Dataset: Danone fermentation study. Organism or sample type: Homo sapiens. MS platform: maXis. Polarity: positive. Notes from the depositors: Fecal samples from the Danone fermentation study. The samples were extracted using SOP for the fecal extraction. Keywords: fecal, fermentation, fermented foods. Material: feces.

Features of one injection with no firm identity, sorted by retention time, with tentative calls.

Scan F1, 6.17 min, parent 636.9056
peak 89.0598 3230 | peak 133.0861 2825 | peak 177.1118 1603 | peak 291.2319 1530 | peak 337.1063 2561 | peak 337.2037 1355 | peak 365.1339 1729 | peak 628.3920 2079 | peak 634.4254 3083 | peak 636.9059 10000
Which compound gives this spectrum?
Low-mass fragments fit 133.0861 C6H13O3+, 89.0598 C4H9O2+. Possible markers: 133.0861 (polyethylene glycol unit), 89.0598 (polyethylene glycol unit).

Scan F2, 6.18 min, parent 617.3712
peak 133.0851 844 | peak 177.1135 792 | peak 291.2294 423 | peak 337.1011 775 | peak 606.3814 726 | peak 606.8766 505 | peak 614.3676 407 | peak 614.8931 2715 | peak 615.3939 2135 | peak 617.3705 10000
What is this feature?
No confident match or formula.

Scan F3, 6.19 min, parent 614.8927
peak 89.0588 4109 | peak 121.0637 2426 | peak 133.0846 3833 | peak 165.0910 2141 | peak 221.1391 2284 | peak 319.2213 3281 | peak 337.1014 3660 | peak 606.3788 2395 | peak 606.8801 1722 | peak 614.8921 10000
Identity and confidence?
No confident match or formula.

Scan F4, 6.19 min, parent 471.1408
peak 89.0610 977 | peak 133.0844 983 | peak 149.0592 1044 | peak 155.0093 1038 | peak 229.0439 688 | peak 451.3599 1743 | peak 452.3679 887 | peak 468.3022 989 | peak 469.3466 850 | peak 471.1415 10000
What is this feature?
No annotation.

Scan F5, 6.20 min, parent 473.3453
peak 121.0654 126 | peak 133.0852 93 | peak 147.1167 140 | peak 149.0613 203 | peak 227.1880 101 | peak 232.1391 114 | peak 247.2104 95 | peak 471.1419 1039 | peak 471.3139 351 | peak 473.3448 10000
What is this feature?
Low-mass fragments fit 147.1167 C11H15+, 121.0654 C8H9O+.

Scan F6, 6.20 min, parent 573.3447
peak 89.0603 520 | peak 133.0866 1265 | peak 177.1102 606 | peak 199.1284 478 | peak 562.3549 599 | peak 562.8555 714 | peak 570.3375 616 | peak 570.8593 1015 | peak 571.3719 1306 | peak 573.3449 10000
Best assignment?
Low-mass fragments fit 89.0603 C4H9O2+. Possible markers: 89.0603 (polyethylene glycol unit).

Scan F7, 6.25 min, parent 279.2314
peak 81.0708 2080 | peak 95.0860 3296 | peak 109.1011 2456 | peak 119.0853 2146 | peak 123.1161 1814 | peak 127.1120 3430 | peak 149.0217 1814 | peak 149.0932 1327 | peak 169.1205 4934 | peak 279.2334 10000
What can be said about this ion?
Low-mass fragments fit 127.1120 C8H15O+, 123.1161 C9H15+, 119.0853 C9H11+, 109.1011 C8H13+, 95.0860 C7H11+.

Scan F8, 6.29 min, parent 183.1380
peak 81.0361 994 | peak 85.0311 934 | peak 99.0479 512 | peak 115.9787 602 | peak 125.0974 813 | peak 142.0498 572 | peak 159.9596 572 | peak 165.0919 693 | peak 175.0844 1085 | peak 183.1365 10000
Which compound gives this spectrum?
The ion is C11H19O2+. A better scan would help confirm this.

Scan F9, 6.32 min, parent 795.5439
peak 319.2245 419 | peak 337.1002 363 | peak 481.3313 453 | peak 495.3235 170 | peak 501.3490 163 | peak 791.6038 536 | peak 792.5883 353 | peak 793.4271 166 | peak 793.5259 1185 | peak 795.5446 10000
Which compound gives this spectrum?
Best ion formula, uncertain: C39H80NaO14+. Another ion of the same compound would help confirm this.

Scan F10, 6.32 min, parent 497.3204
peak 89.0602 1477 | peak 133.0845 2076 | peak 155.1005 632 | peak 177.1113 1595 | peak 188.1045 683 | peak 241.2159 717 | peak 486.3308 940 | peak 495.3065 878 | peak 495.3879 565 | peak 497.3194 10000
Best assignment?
Low-mass fragments fit 89.0602 C4H9O2+. Possible markers: 89.0602 (polyethylene glycol unit).

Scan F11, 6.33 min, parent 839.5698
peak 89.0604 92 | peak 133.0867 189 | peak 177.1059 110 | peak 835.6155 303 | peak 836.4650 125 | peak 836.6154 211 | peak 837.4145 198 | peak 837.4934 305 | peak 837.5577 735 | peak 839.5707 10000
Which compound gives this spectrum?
Best ion formula, uncertain: C41H84NaO15+. Another ion of the same compound would help confirm this.

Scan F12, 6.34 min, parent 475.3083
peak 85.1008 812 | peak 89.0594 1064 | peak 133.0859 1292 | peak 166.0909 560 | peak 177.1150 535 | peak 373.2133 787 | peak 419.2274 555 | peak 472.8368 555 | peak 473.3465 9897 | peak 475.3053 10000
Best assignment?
Low-mass fragments fit 133.0859 C6H13O3+, 89.0594 C4H9O2+, 85.1008 C6H13+.

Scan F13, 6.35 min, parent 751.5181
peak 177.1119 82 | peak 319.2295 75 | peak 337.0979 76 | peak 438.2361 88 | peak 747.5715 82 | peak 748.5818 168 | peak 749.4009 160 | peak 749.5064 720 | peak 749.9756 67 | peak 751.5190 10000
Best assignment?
Best ion formula, uncertain: C37H76NaO13+. Another ion of the same compound would help confirm this.

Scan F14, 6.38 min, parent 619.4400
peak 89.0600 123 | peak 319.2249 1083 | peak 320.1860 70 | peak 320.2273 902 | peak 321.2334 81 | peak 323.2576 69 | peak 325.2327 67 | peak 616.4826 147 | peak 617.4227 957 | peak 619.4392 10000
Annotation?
Best ion formula, uncertain: C31H64NaO10+. Another ion of the same compound would help confirm this.

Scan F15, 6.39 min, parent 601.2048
peak 89.0592 219 <C4H9O2+> | peak 133.0864 376 <C6H13O3+> | peak 177.1130 251 | peak 233.0785 1270 <C11H14NaO4+> | peak 234.0798 314 | peak 381.0924 1564 | peak 382.0938 164 | peak 479.1664 787 <C25H28NaO8+ (C7H6O2 lost)> | peak 598.4624 273 | peak 601.2058 10000 <C32H34NaO10+ (precursor)>
Best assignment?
Best ion formula, uncertain: C32H34NaO10+. A better scan would help confirm this.

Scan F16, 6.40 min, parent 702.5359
peak 85.1000 467 | peak 89.0594 1063 <C4H9O2+> | peak 133.0855 1289 <C6H13O3+> | peak 177.1125 874 <C8H17O4+> | peak 365.1359 482 | peak 685.5116 1711 <C35H73O12+ (NH3 lost)> | peak 686.5159 770 | peak 699.4284 418 | peak 700.5293 518 | peak 702.5361 10000 <C35H76NO12+ (precursor)>
What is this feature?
C35H76NO12+; most likely C35H72O12 as [M+NH4]+. No structure assigned.
Possible structures for C35H72O12 [M+NH4]+ (probability): CCCCCCCCCCCCCOCCOCCOCCOCCOCCOCCOCCOCCOCCOCCOCCO (0.21); CC(C)CCCCCCCCCCOCCOCCOCCOCCOCCOCCOCCOCCOCCOCCOCCO (0.07); other (0.72)

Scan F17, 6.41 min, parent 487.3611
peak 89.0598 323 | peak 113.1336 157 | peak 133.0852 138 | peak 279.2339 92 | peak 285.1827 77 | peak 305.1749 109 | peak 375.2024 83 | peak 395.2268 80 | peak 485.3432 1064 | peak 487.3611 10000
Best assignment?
Best ion formula, uncertain: C25H52NaO7+. Another ion of the same compound would help confirm this.

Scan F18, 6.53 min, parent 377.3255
peak 85.1012 2075 <C6H13+> | peak 89.0596 4219 | peak 99.1162 1744 <C7H15+> | peak 107.0691 839 | peak 113.1298 771 | peak 133.0869 3171 | peak 177.1136 1048 | peak 195.1225 10000 <C8H19O5+ (C13H26 lost)> | peak 196.1283 933 | peak 377.3245 8804 <C21H45O5+ (precursor)>
What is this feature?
[M+H]+ of C21H44O5; a weak lead is 2-[2-[2-(2-tridecoxyethoxy)ethoxy]ethoxy]ethanol, CCCCCCCCCCCCCOCCOCCOCCOCCO or something close to it. A better scan would help confirm this.
Possible structures for C21H44O5 [M+H]+ (probability): 2-[2-[2-(2-tridecoxyethoxy)ethoxy]ethoxy]ethanol, CCCCCCCCCCCCCOCCOCCOCCOCCO (0.51); 2-[2-[2-[2-(11-methyldodecoxy)ethoxy]ethoxy]ethoxy]ethanol, CC(C)CCCCCCCCCCOCCOCCOCCOCCO (0.04); other (0.45)

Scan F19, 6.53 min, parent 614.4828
peak 85.1016 288 <C6H13+> | peak 89.0593 1522 <C4H9O2+> | peak 99.1167 322 <C7H15+> | peak 133.0855 1793 <C6H13O3+> | peak 177.1129 691 <C8H17O4+> | peak 315.2880 224 <C19H39O3+> | peak 415.2495 414 | peak 597.4556 2266 <C31H65O10+ (NH3 lost)> | peak 598.4602 1129 | peak 614.4841 10000 <C31H68NO10+ (precursor)>
What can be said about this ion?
[M+NH4]+ of C31H64O10; a weak lead is CCCCCCCCCCCCCOCCOCCOCCOCCOCCOCCOCCOCCOCCO or something close to it.
Possible structures for C31H64O10 [M+NH4]+ (probability): CCCCCCCCCCCCCOCCOCCOCCOCCOCCOCCOCCOCCOCCO (0.37); CC(C)CCCCCCCCCCOCCOCCOCCOCCOCCOCCOCCOCCOCCO (0.06); CCCCCCCCCCC(C)COCCOCCOCCOCCOCCOCCOCCOCCOCCO (0.04); other (0.53)

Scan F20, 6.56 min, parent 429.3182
peak 85.1009 486 <C6H13+> | peak 89.0601 581 | peak 133.0853 431 | peak 155.0994 216 | peak 177.1125 190 | peak 210.1153 136 | peak 221.1372 161 | peak 329.1856 213 | peak 411.3547 160 | peak 429.3187 10000 <C22H46NaO6+ (precursor)>
What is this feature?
Likely Laureth-5, CCCCCCCCCCCCOCCOCCOCCOCCOCCO or a close isomer (C22H46O6, [M+Na]+). A better scan would help confirm this.
Possible structures for C22H46O6 [M+Na]+ (probability): Laureth-5, CCCCCCCCCCCCOCCOCCOCCOCCOCCO (0.34); other (0.66)

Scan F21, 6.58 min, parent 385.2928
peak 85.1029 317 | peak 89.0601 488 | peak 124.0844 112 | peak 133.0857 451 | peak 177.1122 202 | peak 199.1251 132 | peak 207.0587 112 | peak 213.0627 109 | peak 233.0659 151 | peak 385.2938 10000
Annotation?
[M+Na]+ of C20H42O5; a weak lead is 3,6,9,12-Tetraoxatetracosan-1-ol, CCCCCCCCCCCCOCCOCCOCCOCCO or something close to it.

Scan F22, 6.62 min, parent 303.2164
peak 89.0235 7798 <C3H5O3+> | peak 145.0854 10000 <C7H13O3+ (C9H18O2 lost)> | peak 146.0889 972 | peak 201.1481 1421 <C11H21O3+ (C5H10O2 lost)>
Identity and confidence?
Likely dibutyl 2-butoxybutanedioate, CCCCOC(=O)CC(OCCCC)C(=O)OCCCC (C16H30O5, [M+H]+).
Possible structures for C16H30O5 [M+H]+ (probability): dibutyl 2-butoxybutanedioate, CCCCOC(=O)CC(OCCCC)C(=O)OCCCC (0.72); bis(2-methylpropyl) 2-(2-methylpropoxy)butanedioate, CC(C)COC(=O)CC(OCC(C)C)C(=O)OCC(C)C (0.03); other (0.25)

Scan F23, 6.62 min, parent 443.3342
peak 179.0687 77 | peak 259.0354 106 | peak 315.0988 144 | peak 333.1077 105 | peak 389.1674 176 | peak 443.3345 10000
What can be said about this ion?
The ion is C23H48NaO6+. Another ion of the same compound would help confirm this.

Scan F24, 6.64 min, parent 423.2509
peak 134.9838 1522 <C3H4O4P+> | peak 152.9947 2715 <C3H6O5P+> | peak 162.9787 2056 <C4H4O5P+> | peak 180.9894 10000 <C4H6O6P+> | peak 198.9997 2179 <C4H8O7P+> | peak 237.0519 3472 <C8H14O6P+ (C12H26O lost)> | peak 293.1147 2761 <C12H22O6P+ (C8H18O lost)> | peak 311.1254 2062 <C12H24O7P+ (C8H16 lost)> | peak 367.1882 2815 <C16H32O7P+ (C4H8 lost)> | peak 423.2514 3167 <C20H40O7P+ (precursor)>
What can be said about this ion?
Likely dibutyl 2-dibutoxyphosphorylbutanedioate, CCCCOC(=O)CC(C(=O)OCCCC)P(=O)(OCCCC)OCCCC (C20H39O7P, [M+H]+).
Possible structures for C20H39O7P [M+H]+ (probability): dibutyl 2-dibutoxyphosphorylbutanedioate, CCCCOC(=O)CC(C(=O)OCCCC)P(=O)(OCCCC)OCCCC (0.76); other (0.24)

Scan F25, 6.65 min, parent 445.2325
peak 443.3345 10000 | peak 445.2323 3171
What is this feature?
The ion is C20H39NaO7P+. Another ion of the same compound would help confirm this. Much of the strong signal is not assigned to this ion.

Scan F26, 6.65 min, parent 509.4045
peak 85.1014 1312 <C6H13+> | peak 89.0596 8022 | peak 133.0852 9888 | peak 177.1117 5688 | peak 183.2107 1464 <C13H27+> | peak 221.1379 1499 | peak 271.2627 2208 <C17H35O2+> | peak 315.2915 1652 | peak 327.2036 5161 | peak 509.4038 10000 <C27H57O8+ (precursor)>
Identity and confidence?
C27H57O8+; most likely C27H56O8 as [M+H]+. No structure assigned.
Possible structures for C27H56O8 [M+H]+ (probability): CCCCCCCCCCCCCOCCOCCOCCOCCOCCOCCOCCO (0.27); CC(C)CCCCCCCCCCOCCOCCOCCOCCOCCOCCOCCO (0.11); other (0.62)

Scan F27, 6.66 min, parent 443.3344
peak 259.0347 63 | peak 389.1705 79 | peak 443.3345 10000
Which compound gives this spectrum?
The ion is C23H48NaO6+. Another ion of the same compound would help confirm this.

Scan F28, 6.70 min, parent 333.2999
peak 85.1021 1798 | peak 89.0599 8115 | peak 99.1155 867 | peak 113.1321 1537 <C8H17+> | peak 127.1492 656 | peak 133.0861 2595 | peak 149.0610 2898 | peak 151.0955 10000 <C6H15O4+ (C13H26 lost)> | peak 152.0987 1192 | peak 333.2994 2856 <C19H41O4+ (precursor)>
Identity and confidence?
C19H41O4+; most likely C19H40O4 as [M+H]+. No structure assigned. A better scan would help confirm this.
Possible structures for C19H40O4 [M+H]+ (probability): 2-[2-(2-tridecoxyethoxy)ethoxy]ethanol, CCCCCCCCCCCCCOCCOCCOCCO (0.46); 2-[2-[2-(11-methyldodecoxy)ethoxy]ethoxy]ethanol, CC(C)CCCCCCCCCCOCCOCCOCCO (0.04); other (0.50)

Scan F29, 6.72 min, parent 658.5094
peak 85.1002 280 <C6H13+> | peak 89.0597 884 <C4H9O2+> | peak 117.0898 182 | peak 133.0866 1157 <C6H13O3+> | peak 177.1121 579 <C8H17O4+> | peak 183.2095 232 | peak 459.2801 140 <C20H43O11+ (C13H29N lost)> | peak 641.4839 1737 <C33H69O11+ (NH3 lost)> | peak 642.4859 729 | peak 658.5093 10000 <C33H72NO11+ (precursor)>
What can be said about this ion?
[M+NH4]+ of C33H68O11; a weak lead is C13-Alcohol-10-ethoxylate, CCCCCCCCCCCCCOCCOCCOCCOCCOCCOCCOCCOCCOCCOCCO or something close to it.
Possible structures for C33H68O11 [M+NH4]+ (probability): C13-Alcohol-10-ethoxylate, CCCCCCCCCCCCCOCCOCCOCCOCCOCCOCCOCCOCCOCCOCCO (0.40); CC(C)CCCCCCCCCCOCCOCCOCCOCCOCCOCCOCCOCCOCCOCCO (0.07); other (0.53)

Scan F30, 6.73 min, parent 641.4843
peak 89.0593 6104 <C4H9O2+> | peak 133.0859 6621 <C6H13O3+> | peak 177.1121 3850 <C8H17O4+> | peak 183.2095 1383 | peak 221.1384 1890 <C10H21O5+> | peak 271.2661 1201 | peak 315.2889 1707 <C19H39O3+> | peak 325.1949 1083 | peak 459.2819 1783 | peak 641.4822 10000 <C33H69O11+ (precursor)>
What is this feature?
[M+H]+ of C33H68O11; a weak lead is C13-Alcohol-10-ethoxylate, CCCCCCCCCCCCCOCCOCCOCCOCCOCCOCCOCCOCCOCCOCCO or something close to it.
Possible structures for C33H68O11 [M+H]+ (probability): C13-Alcohol-10-ethoxylate, CCCCCCCCCCCCCOCCOCCOCCOCCOCCOCCOCCOCCOCCOCCO (0.34); CC(C)CCCCCCCCCCOCCOCCOCCOCCOCCOCCOCCOCCOCCOCCO (0.03); other (0.63)
